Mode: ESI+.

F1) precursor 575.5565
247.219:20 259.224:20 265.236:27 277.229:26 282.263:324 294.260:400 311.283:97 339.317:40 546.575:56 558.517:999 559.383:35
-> The ion is C37H71N2O2+. A better scan would help confirm this. Observed at 4013 s.

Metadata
Source: Mus musculus
Instrument: LTQ Orbitrap Velos
Preparation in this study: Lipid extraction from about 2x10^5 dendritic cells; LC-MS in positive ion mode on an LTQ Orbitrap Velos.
Treatment: mock inoculum
Time: 12 h
Method: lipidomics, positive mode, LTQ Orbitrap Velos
Material: dendritic cells
Study: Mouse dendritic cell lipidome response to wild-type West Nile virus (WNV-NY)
Tags: omics, proteomics, West Nile virus
MassIVE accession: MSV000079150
